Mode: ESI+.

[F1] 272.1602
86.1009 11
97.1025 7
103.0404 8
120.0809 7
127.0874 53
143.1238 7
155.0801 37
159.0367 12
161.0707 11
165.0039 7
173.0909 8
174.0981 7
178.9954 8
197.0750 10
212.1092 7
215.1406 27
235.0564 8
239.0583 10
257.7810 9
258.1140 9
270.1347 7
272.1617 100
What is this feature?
Tentative composition C12H22N3O4+. This scan alone may not settle the call. Eluted at 1.2 min.

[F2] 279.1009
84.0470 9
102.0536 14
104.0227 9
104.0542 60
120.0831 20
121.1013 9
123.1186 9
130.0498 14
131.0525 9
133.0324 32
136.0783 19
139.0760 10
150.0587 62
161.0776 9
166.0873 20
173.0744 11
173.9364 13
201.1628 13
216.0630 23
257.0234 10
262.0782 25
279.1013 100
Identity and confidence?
[M+H]+ of C10H18N2O5S; best candidate, uncertain: gamma-Glutamylmethionine, CSCCC(NC(=O)CCC(N)C(=O)O)C(=O)O. Eluted at 1.1 min.

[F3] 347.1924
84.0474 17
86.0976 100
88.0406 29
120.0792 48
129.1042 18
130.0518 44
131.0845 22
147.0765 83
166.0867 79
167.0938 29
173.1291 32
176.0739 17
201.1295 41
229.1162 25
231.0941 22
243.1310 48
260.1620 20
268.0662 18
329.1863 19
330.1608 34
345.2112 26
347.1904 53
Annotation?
By mass alone: 147.0765 C5H11N2O3+, 86.0976 C5H12N+. Possible markers: 86.0976 (leucine or isoleucine immonium). Candidate ion formulas, none certain: C14H27N4O6+ (53% of fragment height). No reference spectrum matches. Eluted at 1.1 min.

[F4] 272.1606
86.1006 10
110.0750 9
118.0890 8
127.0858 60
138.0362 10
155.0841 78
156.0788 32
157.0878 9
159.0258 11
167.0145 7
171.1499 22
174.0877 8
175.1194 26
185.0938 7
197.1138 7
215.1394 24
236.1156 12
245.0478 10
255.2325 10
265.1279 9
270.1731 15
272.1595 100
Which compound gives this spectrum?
By mass alone: 174.0877 C6H12N3O3+, 171.1499 C9H19N2O+. No formula scored well. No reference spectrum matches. Eluted at 1.1 min.

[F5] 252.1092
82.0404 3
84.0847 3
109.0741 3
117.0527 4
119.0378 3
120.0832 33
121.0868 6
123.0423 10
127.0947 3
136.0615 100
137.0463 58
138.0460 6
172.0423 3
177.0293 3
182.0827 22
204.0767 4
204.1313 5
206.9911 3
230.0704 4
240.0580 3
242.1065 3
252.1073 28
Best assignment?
Likely formula C10H13N5O3 ([M+H]+, ion C10H14N5O3+). This scan alone may not settle the call. Eluted at 1.2 min.
Ranked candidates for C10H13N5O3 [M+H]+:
  10% Deoxyadenosine, Nc1ncnc2c1ncn2C1CC(O)C(CO)O1
  8% cordycepin, Nc1ncnc2c1ncn2C1OC(CO)CC1O
  7% Oxetanocin A, Nc1ncnc2c1ncn2C1OC(CO)C1CO
  3% Nc1ncnc2c1ncn2C1OCC(CO)C1O
  72% none of these
Peaks:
  252.1073 = precursor
  137.0463 = C5H5N4O+
  136.0615 = C5H6N5+

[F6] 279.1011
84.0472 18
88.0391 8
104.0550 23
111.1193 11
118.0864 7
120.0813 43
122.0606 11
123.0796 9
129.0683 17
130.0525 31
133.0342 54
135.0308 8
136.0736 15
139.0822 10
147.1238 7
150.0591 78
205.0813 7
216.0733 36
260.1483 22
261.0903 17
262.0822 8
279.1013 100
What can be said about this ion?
Likely gamma-Glutamylmethionine, CSCCC(NC(=O)CCC(N)C(=O)O)C(=O)O (C10H18N2O5S, [M+H]+). Eluted at 1.2 min.

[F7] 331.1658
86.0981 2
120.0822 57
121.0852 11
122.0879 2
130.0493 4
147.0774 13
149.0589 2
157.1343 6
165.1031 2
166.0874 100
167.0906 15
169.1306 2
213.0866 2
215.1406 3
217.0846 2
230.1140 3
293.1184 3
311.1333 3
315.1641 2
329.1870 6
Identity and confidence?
The ion is C18H23N2O4+. This scan alone may not settle the call. Eluted at 1.1 min.
Peaks:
  166.0874 = C9H12NO2+
  157.1343 = C8H17N2O+
  147.0774 = C5H11N2O3+
  120.0822 = C8H10N+

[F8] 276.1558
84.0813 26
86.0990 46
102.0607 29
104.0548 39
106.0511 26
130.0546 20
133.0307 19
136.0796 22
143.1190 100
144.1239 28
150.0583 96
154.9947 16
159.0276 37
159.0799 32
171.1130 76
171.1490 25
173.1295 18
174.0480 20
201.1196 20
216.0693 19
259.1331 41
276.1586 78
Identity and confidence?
By mass alone: 173.1295 C8H17N2O2+, 143.1190 C7H15N2O+, 84.0813 C5H10N+. Possible markers: 84.0813 (lysine or pipecolate immonium). No formula scored well. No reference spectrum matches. Eluted at 1.1 min.

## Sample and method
Organism or sample type: Mus musculus
Instrument: maXis
Study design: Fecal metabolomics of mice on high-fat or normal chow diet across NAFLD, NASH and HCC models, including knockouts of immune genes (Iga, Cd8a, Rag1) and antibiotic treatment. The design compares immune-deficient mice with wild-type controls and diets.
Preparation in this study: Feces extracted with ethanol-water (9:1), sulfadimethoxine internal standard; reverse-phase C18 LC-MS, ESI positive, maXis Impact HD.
Sample: extract: ethanol-water (9:1); time: 11 months; treatment: high-fat diet; antibiotics: none; material: feces; genotype: Cd8a knockout; strain: C57Bl/6; method: reverse phase C18, ESI positive, maXis Impact HD; health: SI, NASH, obese, CD8KO
Study: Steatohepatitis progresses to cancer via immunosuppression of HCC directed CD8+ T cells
